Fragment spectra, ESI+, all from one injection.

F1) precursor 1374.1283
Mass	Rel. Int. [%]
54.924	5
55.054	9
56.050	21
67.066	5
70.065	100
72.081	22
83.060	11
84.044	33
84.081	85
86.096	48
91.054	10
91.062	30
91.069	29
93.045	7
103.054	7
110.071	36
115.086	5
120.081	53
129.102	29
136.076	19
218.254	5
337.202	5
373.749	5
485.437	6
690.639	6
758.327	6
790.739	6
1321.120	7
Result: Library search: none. No formula scored well. Small ions: 136.076 C8H10NO+, 129.102 C6H13N2O+, 120.081 C8H10N+, 110.071 C5H8N3+, 103.054 C8H7+, 93.045 C5H5N2+, 91.054 C7H7+, 86.096 C5H12N+, 84.081 C5H10N+, 84.044 C4H6NO+, 83.060 C4H7N2+, 72.081 C4H10N+, 70.065 C4H8N+, 56.050 C3H6N+, 55.054 C4H7+. RT 5.9 min.

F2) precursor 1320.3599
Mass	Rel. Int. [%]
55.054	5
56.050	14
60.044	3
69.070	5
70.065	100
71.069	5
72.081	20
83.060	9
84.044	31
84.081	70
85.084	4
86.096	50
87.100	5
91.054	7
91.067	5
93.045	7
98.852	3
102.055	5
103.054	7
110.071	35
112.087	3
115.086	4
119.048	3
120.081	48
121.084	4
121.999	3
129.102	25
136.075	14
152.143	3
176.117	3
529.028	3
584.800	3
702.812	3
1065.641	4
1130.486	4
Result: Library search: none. No formula scored well. Small ions: 136.075 C8H10NO+, 129.102 C6H13N2O+, 120.081 C8H10N+, 110.071 C5H8N3+, 103.054 C8H7+, 93.045 C5H5N2+, 91.054 C7H7+, 86.096 C5H12N+, 84.081 C5H10N+, 84.044 C4H6NO+, 83.060 C4H7N2+, 72.081 C4H10N+, 70.065 C4H8N+, 69.070 C5H9+, 56.050 C3H6N+, 55.054 C4H7+. RT 5.9 min.

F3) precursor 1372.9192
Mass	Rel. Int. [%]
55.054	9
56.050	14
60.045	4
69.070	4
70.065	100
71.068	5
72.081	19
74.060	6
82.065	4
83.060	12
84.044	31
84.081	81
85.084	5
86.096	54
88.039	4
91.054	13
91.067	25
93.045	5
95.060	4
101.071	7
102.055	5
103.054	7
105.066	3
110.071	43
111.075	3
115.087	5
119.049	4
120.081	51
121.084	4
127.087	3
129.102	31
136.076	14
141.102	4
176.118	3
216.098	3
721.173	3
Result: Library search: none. No formula scored well. Small ions: 136.076 C8H10NO+, 129.102 C6H13N2O+, 120.081 C8H10N+, 115.087 C5H11N2O+, 110.071 C5H8N3+, 103.054 C8H7+, 101.071 C4H9N2O+, 93.045 C5H5N2+, 91.054 C7H7+, 86.096 C5H12N+, 84.081 C5H10N+, 84.044 C4H6NO+, 83.060 C4H7N2+, 74.060 C3H8NO+, 72.081 C4H10N+, 70.065 C4H8N+, 56.050 C3H6N+, 55.054 C4H7+. RT 5.9 min.

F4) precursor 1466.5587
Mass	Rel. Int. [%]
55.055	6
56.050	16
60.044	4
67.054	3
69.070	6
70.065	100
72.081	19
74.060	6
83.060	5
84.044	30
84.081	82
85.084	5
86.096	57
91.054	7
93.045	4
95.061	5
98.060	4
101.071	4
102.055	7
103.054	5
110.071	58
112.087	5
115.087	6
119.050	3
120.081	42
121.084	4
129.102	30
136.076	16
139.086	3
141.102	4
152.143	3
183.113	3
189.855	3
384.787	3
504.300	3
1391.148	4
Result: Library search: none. No formula scored well. Small ions: 136.076 C8H10NO+, 129.102 C6H13N2O+, 120.081 C8H10N+, 115.087 C5H11N2O+, 110.071 C5H8N3+, 103.054 C8H7+, 102.055 C4H8NO2+, 95.061 C5H7N2+, 91.054 C7H7+, 86.096 C5H12N+, 84.081 C5H10N+, 84.044 C4H6NO+, 83.060 C4H7N2+, 74.060 C3H8NO+, 72.081 C4H10N+, 70.065 C4H8N+, 69.070 C5H9+, 56.050 C3H6N+, 55.055 C4H7+. RT 5.9 min.

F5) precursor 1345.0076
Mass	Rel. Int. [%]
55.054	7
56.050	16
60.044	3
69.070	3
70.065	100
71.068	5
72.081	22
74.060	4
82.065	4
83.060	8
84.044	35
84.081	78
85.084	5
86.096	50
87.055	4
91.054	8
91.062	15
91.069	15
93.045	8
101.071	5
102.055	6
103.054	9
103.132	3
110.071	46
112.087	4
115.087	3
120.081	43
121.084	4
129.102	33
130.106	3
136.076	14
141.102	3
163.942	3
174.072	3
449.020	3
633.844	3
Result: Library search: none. No formula scored well. Small ions: 136.076 C8H10NO+, 129.102 C6H13N2O+, 120.081 C8H10N+, 110.071 C5H8N3+, 103.054 C8H7+, 102.055 C4H8NO2+, 101.071 C4H9N2O+, 93.045 C5H5N2+, 91.054 C7H7+, 86.096 C5H12N+, 84.081 C5H10N+, 84.044 C4H6NO+, 83.060 C4H7N2+, 72.081 C4H10N+, 70.065 C4H8N+, 56.050 C3H6N+, 55.054 C4H7+. RT 5.9 min.

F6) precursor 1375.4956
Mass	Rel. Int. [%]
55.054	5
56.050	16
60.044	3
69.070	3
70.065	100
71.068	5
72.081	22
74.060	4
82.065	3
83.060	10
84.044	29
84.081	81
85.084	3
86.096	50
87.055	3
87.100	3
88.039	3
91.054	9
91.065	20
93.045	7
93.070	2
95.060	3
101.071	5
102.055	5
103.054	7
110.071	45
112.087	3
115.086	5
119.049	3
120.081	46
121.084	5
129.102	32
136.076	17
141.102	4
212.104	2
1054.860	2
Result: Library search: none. No formula scored well. Small ions: 136.076 C8H10NO+, 129.102 C6H13N2O+, 120.081 C8H10N+, 110.071 C5H8N3+, 103.054 C8H7+, 102.055 C4H8NO2+, 93.045 C5H5N2+, 91.054 C7H7+, 86.096 C5H12N+, 84.081 C5H10N+, 84.044 C4H6NO+, 83.060 C4H7N2+, 72.081 C4H10N+, 70.065 C4H8N+, 56.050 C3H6N+. RT 5.9 min.

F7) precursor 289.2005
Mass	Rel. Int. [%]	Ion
55.018	4
55.054	17	C4H7+
57.034	3
57.070	2
67.054	6	C5H7+
69.070	80	C5H9+
73.065	3
79.054	9	C6H7+
81.070	31	C6H9+
83.049	10	C5H7O+
91.063	16
91.069	7
93.070	29	C7H9+
95.085	14	C7H11+
97.065	19	C6H9O+
97.101	21	C7H13+
101.060	3
105.070	2
107.085	5	C8H11+
111.117	8	C8H15+
119.085	2
121.101	39	C9H13+
131.085	4
139.112	64	C9H15O+
149.096	3
157.122	13	C9H17O2+
161.080	3
167.107	2
185.118	3
203.127	69	C10H19O4+ (C5H10O lost)
211.245	2
253.180	5	C15H25O3+ (2 H2O lost)
271.190	100	C15H27O4+ (H2O lost)
Result: Tentatively neopentyl glycol sebacate, CC(C)(CO)COC(=O)CCCCCCCCC(=O)O (C15H28O5, [M+H]+). Confidence 0.51. RT 5.9 min.
Chance of each structure for C15H28O5 [M+H]+: neopentyl glycol sebacate, CC(C)(CO)COC(=O)CCCCCCCCC(=O)O (0.51); 10-(5-hydroxypentoxy)-10-oxodecanoic acid, O=C(O)CCCCCCCCC(=O)OCCCCCO (0.04); 10-(4-hydroxypentoxy)-10-oxodecanoic acid, CC(O)CCCOC(=O)CCCCCCCCC(=O)O (0.04); other (0.41)

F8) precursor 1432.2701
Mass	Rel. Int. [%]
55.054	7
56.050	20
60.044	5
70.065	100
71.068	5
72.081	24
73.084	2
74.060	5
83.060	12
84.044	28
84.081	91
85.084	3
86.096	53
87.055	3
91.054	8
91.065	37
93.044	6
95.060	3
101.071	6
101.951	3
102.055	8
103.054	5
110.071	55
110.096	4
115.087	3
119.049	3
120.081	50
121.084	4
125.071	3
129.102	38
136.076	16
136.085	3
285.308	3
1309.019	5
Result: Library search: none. No formula scored well. Small ions: 136.076 C8H10NO+, 129.102 C6H13N2O+, 120.081 C8H10N+, 110.071 C5H8N3+, 102.055 C4H8NO2+, 101.071 C4H9N2O+, 93.044 C5H5N2+, 91.054 C7H7+, 86.096 C5H12N+, 84.081 C5H10N+, 84.044 C4H6NO+, 83.060 C4H7N2+, 74.060 C3H8NO+, 72.081 C4H10N+, 70.065 C4H8N+, 56.050 C3H6N+, 55.054 C4H7+. RT 5.9 min.

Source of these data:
Organism: Mus musculus
MS platform: Q Exactive
Genotype: wild type
Extract: 70% methanol
Material: blood serum
Title: BAAT knockout mouse metabolome
Tags: Mouse, bile acid, BAAT
Repository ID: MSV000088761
